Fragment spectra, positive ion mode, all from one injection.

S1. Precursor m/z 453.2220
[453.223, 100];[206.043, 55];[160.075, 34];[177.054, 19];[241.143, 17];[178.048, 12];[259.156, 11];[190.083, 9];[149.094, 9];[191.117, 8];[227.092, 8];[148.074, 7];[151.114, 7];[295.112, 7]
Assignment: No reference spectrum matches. Ranked ion formulas (unconfirmed): C22H33N2O8+ (85% of fragment height). Eluted at 1.6 min.

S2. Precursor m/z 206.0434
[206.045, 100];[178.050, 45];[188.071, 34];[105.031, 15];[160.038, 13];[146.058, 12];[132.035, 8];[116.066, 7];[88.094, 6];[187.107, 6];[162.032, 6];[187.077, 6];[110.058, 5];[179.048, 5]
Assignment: Ion formula probably C10H8NO4+. Eluted at 1.5 min.

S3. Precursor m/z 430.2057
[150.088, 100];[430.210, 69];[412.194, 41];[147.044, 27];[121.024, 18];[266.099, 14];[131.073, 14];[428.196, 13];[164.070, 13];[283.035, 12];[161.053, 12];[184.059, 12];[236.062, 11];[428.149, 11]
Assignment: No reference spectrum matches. No formula scored well. Neutral losses: H2O to 412.194. Eluted at 1.3 min.

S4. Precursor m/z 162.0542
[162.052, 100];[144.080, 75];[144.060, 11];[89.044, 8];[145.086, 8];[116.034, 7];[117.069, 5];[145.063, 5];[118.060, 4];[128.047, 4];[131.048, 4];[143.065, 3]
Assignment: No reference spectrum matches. No formula scored well. Eluted at 1.5 min.

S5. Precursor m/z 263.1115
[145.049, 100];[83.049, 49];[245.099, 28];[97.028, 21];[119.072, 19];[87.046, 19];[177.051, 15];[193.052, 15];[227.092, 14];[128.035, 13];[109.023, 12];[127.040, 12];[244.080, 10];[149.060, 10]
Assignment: Main product ions: 245.099 C11H17O6+, 145.049 C6H9O4+, 83.049 C5H7O+. Ion formula probably C11H19O7+. Confidence 0.80. Eluted at 1.8 min.
Structure candidates for C11H18O7 [M+H]+, most likely first: C=C1CC(OC2OC(CO)C(O)C(O)C2O)CO1 (6%) | C=CCOC1(C)OC2OC(CO)C(O)C(O)C2O1 (4%) | not listed (90%)

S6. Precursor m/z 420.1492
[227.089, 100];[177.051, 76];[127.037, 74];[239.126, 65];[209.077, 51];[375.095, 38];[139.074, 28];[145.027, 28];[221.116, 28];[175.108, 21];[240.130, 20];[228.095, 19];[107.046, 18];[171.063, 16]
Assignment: Main product ions: 239.126 C13H19O4+, 227.089 C11H15O5+, 127.037 C6H7O3+. Ion formula probably C17H26NO11+. Confidence 0.58. Eluted at 1.6 min.
Structure candidates for C17H22O11 [M+NH4]+, most likely first: O=C(CCC(O)Cc1cc(O)cc(O)c1)OC1OC(C(=O)O)C(O)C(O)C1O (12%) | COC(=O)C1=COC(OC2OC(C(=O)O)C(O)C(O)C2O)C2C(CO)=CCC12 (3%) | not listed (85%)

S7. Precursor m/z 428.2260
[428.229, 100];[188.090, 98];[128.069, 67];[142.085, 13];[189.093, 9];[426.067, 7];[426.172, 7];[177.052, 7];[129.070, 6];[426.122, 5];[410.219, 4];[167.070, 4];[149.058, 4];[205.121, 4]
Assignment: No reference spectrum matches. Ranked ion formulas (unconfirmed): C21H34NO8+ (75% of fragment height). If right, neutral C21H33NO8, [M+H]+. Eluted at 1.7 min.

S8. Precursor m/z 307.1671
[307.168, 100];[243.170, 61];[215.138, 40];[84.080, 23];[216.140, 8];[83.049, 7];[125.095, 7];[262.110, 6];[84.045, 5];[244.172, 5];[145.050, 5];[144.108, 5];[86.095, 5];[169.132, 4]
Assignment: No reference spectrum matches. Ranked ion formulas (unconfirmed): C13H27N2O4S+ (80% of fragment height). Fragments with one fitting formula: 86.095 C5H12N+, 84.080 C5H10N+, 84.045 C4H6NO+. Often a marker: 84.080 (lysine or pipecolate immonium); isomers are possible. Eluted at 1.4 min.

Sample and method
Sample origin: Citrus sinensis
MS platform: maXis 4G
Preparation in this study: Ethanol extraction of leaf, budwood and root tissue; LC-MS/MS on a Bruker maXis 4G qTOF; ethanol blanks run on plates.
Setting: orchard grove
Disease rating: 3
Extract: ethanol
Material: Roots
Strain: Valencia scion
Genotype: rootstock Swingle
Study: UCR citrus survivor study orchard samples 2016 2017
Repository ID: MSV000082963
